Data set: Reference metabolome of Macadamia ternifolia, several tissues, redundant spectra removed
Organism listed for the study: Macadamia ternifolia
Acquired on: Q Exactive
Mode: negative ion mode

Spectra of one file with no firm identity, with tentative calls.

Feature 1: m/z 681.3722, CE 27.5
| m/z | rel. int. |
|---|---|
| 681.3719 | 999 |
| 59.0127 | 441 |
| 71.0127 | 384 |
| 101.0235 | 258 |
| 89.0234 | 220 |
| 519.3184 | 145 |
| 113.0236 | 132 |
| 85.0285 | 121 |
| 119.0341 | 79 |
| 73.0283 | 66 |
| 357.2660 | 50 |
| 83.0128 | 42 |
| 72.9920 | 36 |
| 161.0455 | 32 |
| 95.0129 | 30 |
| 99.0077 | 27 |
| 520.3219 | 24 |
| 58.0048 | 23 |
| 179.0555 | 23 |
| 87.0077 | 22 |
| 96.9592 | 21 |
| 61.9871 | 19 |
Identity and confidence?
Mass differences fit C6H10O5 to 519.3184, C12H20O10 to 357.2660.

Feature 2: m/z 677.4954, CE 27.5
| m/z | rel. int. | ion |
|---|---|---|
| 677.4984 | 999 | C36H65N6O6- precursor |
| 83.0492 | 203 |  |
| 225.1610 | 135 | C12H21N2O2- |
| 81.0335 | 74 | C3H3N3-• |
| 451.3302 | 64 | C24H43N4O4- |
| 224.1771 | 29 | C12H22N3O- |
| 207.1502 | 17 | C12H19N2O- |
| 450.3459 | 16 | C24H44N5O3- |
| 433.3188 | 14 | C24H41N4O3- |
| 659.4874 | 13 | C36H63N6O5- loss of H2O |
| 125.0713 | 12 |  |
| 367.2717 | 11 | C19H35N4O3- |
| 242.1880 | 9 | C12H24N3O2- |
| 550.4360 | 9 | C30H56N5O4- loss of C6H9NO2 |
| 226.1647 | 8 |  |
| 309.2197 | 8 |  |
| 341.2929 | 8 |  |
| 452.3323 | 8 |  |
| 108.0447 | 7 |  |
| 143.0819 | 7 |  |
| 324.2670 | 7 |  |
| 333.2305 | 7 |  |
What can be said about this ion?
Best ion formula, uncertain: C36H65N6O6-. Estimated probability 0.81.

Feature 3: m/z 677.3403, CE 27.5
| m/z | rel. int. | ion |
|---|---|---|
| 353.2344 | 999 | C20H33O5- |
| 309.2443 | 669 | C19H33O3- |
| 171.1023 | 298 | C9H15O3- |
| 209.1185 | 237 | C12H17O3- |
| 61.9872 | 166 |  |
| 71.0127 | 134 |  |
| 677.3387 | 113 | C32H53O15- precursor |
| 59.0127 | 109 |  |
| 357.2664 | 107 | C20H37O5- |
| 354.2367 | 105 |  |
| 641.3567 | 96 |  |
| 310.2476 | 92 |  |
| 101.0235 | 86 |  |
| 139.1124 | 80 | C9H15O- |
| 161.0461 | 78 | C6H9O5- |
| 301.0936 | 70 | C13H17O8- |
| 89.0234 | 67 |  |
| 179.0552 | 55 |  |
| 291.2326 | 53 | C19H31O2- |
| 113.0236 | 49 |  |
| 335.2225 | 42 | C20H31O4- |
| 85.0284 | 40 |  |
Which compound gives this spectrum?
Best ion formula, uncertain: C32H53O15-. Estimated probability 0.80.

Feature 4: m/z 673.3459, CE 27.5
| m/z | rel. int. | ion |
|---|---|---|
| 209.1183 | 999 | C12H17O3- |
| 227.1290 | 145 | C12H19O4- |
| 210.1217 | 70 |  |
| 253.0933 | 56 | C9H17O8- |
| 83.0492 | 48 |  |
| 163.1124 | 33 |  |
Identity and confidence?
Probably MGDG 24:4;O4, C33H54O14, as [M-H]-. Estimated probability 0.75.

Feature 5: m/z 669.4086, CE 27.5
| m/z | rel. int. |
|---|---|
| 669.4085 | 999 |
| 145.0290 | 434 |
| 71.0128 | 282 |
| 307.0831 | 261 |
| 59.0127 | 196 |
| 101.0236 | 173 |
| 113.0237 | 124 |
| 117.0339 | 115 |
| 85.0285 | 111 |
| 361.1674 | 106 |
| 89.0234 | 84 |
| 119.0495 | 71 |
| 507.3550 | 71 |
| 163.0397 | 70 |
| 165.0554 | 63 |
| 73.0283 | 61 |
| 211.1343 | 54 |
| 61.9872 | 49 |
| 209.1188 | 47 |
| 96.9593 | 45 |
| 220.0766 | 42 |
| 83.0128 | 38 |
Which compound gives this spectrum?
Mass differences fit C6H10O5 to 507.3550.

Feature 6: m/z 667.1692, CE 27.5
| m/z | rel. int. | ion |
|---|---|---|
| 359.0781 | 999 | C18H15O8- |
| 344.0544 | 382 | C17H12O8-• |
| 329.0310 | 232 | C16H9O8- |
| 145.0290 | 207 | C9H5O2- |
| 667.1677 | 183 | C33H31O15- precursor |
| 301.0361 | 122 | C15H9O7- |
| 273.0413 | 112 | C14H9O6- |
| 117.0338 | 93 |  |
| 286.0127 | 88 |  |
| 360.0818 | 84 |  |
| 307.0831 | 83 | C15H15O7- |
| 258.0176 | 81 |  |
| 242.0223 | 77 |  |
| 270.0174 | 44 |  |
| 345.0588 | 42 |  |
| 316.0590 | 41 |  |
| 343.0468 | 39 |  |
| 241.0150 | 38 |  |
Best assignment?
Best ion formula, uncertain: C33H31O15-. Estimated probability 0.58.

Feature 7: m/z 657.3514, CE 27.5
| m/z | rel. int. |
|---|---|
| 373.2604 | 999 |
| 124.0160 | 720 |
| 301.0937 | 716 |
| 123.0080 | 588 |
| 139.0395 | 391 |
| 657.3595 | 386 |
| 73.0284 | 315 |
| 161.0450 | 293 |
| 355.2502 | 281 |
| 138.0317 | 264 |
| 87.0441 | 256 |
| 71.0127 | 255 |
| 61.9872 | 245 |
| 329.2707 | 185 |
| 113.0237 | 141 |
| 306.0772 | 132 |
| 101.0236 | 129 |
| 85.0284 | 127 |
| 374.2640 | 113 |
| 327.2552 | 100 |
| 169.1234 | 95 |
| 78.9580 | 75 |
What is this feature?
Tentative formulas, best first: C34H49N4O9- (score 0.10, explains 92%). Fragments with one fitting formula: 169.1234 C10H17O2-.

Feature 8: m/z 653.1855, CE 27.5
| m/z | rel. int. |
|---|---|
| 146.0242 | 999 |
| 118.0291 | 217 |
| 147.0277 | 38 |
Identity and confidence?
No confident match or formula.
